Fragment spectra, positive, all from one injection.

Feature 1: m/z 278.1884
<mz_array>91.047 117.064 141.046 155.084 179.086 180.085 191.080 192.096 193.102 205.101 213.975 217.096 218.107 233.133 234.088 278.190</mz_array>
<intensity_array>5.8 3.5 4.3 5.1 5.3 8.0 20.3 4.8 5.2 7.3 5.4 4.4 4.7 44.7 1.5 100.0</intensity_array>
The ion is C20H24N+. A better scan would help confirm this. Confidence 0.98. Retention time: 4.2 min.
Peak formulas, by exact mass: m/z 278.190 C20H24N+ (precursor); m/z 233.133 C18H17+ (C2H7N lost); m/z 205.101 C16H13+ (C4H11N lost); m/z 193.102 C15H13+ (C5H11N lost); m/z 179.086 C14H11+ (C6H13N lost); m/z 155.084 C12H11+

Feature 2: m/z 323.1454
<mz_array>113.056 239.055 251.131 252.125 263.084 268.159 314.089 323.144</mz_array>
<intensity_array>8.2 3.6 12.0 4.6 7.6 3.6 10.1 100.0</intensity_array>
Tentative composition C15H24NaO6+. A better scan would help confirm this. Retention time: 5.0 min.

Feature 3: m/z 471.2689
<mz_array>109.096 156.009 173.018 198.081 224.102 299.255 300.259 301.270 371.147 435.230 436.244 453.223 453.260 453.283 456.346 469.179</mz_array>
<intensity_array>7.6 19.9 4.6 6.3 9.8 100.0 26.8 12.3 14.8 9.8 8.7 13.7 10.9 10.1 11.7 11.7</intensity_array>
A weak lead: LPG 15:0, C21H43O9P, [M+H]+. Confidence 0.51. Retention time: 5.6 min.
Peak formulas, by exact mass: m/z 453.260 C21H42O8P+ (H2O lost); m/z 371.147 C14H28O9P+; m/z 301.270 C18H37O3+; m/z 299.255 C18H35O3+; m/z 173.018 C3H10O6P+

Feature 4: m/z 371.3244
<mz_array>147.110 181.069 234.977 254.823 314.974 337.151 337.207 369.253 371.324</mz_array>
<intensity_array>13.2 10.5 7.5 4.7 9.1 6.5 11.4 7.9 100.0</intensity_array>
Tentative composition C21H43N2O3+. A better scan would help confirm this. Retention time: 5.3 min.

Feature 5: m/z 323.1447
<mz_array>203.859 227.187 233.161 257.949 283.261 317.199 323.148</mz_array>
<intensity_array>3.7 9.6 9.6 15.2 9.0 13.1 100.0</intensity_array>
Tentative composition C15H24NaO6+. A better scan would help confirm this. Retention time: 4.9 min.

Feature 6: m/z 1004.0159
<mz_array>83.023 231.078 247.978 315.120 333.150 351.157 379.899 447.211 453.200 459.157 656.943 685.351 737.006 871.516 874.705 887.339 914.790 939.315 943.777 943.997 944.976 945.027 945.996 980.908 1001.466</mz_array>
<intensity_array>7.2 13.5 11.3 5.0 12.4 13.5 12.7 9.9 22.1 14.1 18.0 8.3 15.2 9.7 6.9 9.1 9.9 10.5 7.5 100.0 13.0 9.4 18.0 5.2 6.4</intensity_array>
Losses from the precursor: C2H4O2 to 943.997. By mass alone: 83.023 C3H3N2O+. Retention time: 5.0 min.

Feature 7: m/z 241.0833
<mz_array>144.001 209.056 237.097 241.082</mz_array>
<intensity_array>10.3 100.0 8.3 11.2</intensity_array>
The ion is C15H13O3+. A better scan would help confirm this. Some main peaks are unassigned, so the spectrum may be mixed. Retention time: 4.8 min.

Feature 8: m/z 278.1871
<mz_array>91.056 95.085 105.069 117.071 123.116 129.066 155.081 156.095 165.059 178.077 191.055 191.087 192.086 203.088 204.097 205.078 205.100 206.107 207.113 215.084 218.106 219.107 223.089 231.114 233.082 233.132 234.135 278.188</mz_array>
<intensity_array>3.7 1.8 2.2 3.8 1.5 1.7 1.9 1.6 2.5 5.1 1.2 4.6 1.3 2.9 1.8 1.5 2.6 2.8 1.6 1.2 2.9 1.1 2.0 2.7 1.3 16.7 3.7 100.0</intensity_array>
The ion is C20H24N+. A better scan would help confirm this. Confidence 0.94. Retention time: 4.1 min.
Peak formulas, by exact mass: m/z 278.188 C20H24N+ (precursor); m/z 233.132 C18H17+ (C2H7N lost); m/z 205.100 C16H13+ (C4H11N lost); m/z 123.116 C9H15+; m/z 117.071 C9H9+; m/z 105.069 C8H9+; m/z 95.085 C7H11+

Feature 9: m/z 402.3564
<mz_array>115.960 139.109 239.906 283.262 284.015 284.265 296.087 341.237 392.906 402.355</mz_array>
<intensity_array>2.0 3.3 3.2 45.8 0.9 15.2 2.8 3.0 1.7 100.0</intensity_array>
Tentative composition C23H48NO4+. Confidence 0.50. Retention time: 6.3 min.
Peak formulas, by exact mass: m/z 402.355 C23H48NO4+ (precursor); m/z 283.262 C18H35O2+

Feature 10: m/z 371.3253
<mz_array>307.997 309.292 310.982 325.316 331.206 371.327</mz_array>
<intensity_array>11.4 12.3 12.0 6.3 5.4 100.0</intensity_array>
Tentative composition C21H43N2O3+. A better scan would help confirm this. Retention time: 5.4 min.

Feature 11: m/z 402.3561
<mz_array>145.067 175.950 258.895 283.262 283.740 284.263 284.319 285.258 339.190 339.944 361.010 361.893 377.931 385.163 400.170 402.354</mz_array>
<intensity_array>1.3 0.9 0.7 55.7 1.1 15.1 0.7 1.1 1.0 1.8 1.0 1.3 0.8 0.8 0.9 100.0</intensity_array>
Tentative composition C23H48NO4+. A better scan would help confirm this. Confidence 0.82. Retention time: 6.2 min.
Peak formulas, by exact mass: m/z 402.354 C23H48NO4+ (precursor); m/z 283.262 C18H35O2+

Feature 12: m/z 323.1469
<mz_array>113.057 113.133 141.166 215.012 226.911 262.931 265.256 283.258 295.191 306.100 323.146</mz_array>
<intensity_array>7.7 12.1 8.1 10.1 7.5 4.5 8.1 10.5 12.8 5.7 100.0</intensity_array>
Tentative composition C15H24NaO6+. A better scan would help confirm this. Retention time: 4.9 min.

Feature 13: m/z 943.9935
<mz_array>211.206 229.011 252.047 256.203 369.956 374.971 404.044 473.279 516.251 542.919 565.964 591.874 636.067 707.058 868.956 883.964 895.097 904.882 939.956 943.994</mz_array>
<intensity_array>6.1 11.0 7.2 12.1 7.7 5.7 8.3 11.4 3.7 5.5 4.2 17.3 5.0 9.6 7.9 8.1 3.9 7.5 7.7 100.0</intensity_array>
Losses from the precursor: C2H4O2 to 883.964, C2H5NO2 to 868.956. Retention time: 5.4 min.

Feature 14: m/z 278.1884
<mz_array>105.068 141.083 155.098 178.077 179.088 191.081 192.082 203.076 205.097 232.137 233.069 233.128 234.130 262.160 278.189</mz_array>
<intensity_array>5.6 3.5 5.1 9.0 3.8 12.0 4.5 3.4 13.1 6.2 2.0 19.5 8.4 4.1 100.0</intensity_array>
Tentative composition C20H24N+. Retention time: 4.2 min.

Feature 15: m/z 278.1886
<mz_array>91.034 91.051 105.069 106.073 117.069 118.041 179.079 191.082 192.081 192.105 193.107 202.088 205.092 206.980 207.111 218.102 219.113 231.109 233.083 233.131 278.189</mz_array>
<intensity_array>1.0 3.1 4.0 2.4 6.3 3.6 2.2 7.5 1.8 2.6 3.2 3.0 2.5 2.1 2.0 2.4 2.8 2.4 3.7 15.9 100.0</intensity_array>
The ion is C20H24N+. Retention time: 4.2 min.

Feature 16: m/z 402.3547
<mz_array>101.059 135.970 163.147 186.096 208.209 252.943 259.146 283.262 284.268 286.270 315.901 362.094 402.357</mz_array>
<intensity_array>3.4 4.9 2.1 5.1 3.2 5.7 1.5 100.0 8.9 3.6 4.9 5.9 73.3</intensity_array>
Tentatively 2-hexadecanoyloxyethyl-bis(2-hydroxyethyl)-methylazanium, CCCCCCCCCCCCCCCC(=O)OCC[N+](C)(CCO)CCO or a related isomer (C23H48NO4, [M]+). Confidence 0.68. Retention time: 6.2 min.
Structure candidates, most likely first: 2-hexadecanoyloxyethyl-bis(2-hydroxyethyl)-methylazanium, CCCCCCCCCCCCCCCC(=O)OCC[N+](C)(CCO)CCO as [M]+: 0.68; 2-[2-[2-(methylamino)ethoxy]ethoxy]ethyl hexadecanoate, CCCCCCCCCCCCCCCC(=O)OCCOCCOCCNC as [M+H]+: 0.05; none of these: 0.27
Peak formulas, by exact mass: m/z 402.357 C23H48NO4+ (precursor); m/z 283.262 C18H35O2+

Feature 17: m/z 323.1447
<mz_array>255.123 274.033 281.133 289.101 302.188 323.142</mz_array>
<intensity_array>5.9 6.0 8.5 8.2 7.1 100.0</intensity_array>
Tentative composition C15H24NaO6+. A better scan would help confirm this. Confidence 0.80. Retention time: 5.0 min.
Structure candidates for C15H24O6 [M+Na]+, most likely first: CC(=O)OCCC(C)(COC(C)=O)C1(C)OC(=O)CC1C: 0.19; CC(=O)OC1CCC(=O)COC1(C)CCCC(C)C(=O)O: 0.04; none of these: 0.77
Peak formulas, by exact mass: m/z 323.142 C15H24NaO6+ (precursor); m/z 281.133 C13H22NaO5+ (C2H2O lost); m/z 255.123 C13H19O5+ (C2H5NaO lost)

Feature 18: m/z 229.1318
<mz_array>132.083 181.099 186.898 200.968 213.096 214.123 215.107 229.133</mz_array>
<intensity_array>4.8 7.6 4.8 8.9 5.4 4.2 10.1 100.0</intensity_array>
The ion is C14H17N2O+. A better scan would help confirm this. Retention time: 4.1 min.

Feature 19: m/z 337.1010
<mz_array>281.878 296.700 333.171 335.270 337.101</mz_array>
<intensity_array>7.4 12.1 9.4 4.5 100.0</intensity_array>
The ion is C18H18NaO5+. This ion alone may not settle the call. Retention time: 5.4 min.

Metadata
Species: Staphylococcus aureus
Instrument: maXis
Material: bacterial isolate extract
Clinical group: atopic dermatitis
Extract: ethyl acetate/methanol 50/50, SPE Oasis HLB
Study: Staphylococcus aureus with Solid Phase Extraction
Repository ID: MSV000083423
